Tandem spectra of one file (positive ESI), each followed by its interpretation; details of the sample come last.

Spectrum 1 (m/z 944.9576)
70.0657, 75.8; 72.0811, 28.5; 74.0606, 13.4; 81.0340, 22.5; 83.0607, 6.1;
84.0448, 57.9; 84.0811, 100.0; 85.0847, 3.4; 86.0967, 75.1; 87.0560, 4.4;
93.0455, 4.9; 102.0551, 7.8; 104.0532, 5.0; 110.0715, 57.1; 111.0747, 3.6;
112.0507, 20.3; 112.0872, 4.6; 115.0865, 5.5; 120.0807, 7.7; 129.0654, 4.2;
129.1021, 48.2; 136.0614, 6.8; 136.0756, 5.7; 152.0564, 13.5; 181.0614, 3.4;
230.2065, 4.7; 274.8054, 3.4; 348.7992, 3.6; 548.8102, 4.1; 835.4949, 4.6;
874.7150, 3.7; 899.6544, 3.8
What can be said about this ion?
Fragments with one fitting formula: 120.0807 C8H10N+, 115.0865 C5H11N2O+, 102.0551 C4H8NO2+, 86.0967 C5H12N+, 84.0811 C5H10N+, 84.0448 C4H6NO+, 83.0607 C4H7N2+, 81.0340 C5H5O+, 74.0606 C3H8NO+, 72.0811 C4H10N+, 70.0657 C4H8N+. Often a marker: 86.0967 (leucine or isoleucine immonium), 84.0811 (lysine or pipecolate immonium), 84.0448 (glutamate or glutamine fragment); isomers are possible. No formula scored well. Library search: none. Retention 370 s.

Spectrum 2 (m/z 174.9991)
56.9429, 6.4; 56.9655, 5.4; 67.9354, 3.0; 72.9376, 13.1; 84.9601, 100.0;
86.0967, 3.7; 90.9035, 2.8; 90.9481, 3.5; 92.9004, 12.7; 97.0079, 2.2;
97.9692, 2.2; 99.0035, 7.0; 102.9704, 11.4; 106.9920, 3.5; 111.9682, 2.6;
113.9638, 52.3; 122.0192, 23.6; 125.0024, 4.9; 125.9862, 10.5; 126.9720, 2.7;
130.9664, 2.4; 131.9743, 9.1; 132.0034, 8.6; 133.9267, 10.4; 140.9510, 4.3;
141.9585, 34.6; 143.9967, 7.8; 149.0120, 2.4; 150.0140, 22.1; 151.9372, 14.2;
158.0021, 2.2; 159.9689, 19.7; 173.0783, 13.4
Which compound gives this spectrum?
Likely inorganic or metal-containing ion. Retention 373 s.

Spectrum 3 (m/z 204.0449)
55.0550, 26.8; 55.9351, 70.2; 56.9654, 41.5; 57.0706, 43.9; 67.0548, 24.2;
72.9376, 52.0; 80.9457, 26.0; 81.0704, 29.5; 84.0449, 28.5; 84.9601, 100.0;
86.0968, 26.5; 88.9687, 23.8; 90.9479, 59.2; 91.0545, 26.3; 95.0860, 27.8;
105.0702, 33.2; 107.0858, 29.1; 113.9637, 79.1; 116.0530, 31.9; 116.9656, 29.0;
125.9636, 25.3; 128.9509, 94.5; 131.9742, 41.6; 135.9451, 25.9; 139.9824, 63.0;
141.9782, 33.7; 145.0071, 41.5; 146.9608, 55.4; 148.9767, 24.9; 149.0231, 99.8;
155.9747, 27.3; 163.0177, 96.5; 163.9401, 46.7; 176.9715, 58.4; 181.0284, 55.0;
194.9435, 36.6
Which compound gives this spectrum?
Likely iron adduct ion: FeC8H15NNa+. Retention 388 s.

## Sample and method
Acquired on: Q Exactive Plus
Method: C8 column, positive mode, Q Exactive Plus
Run type: blank
Study: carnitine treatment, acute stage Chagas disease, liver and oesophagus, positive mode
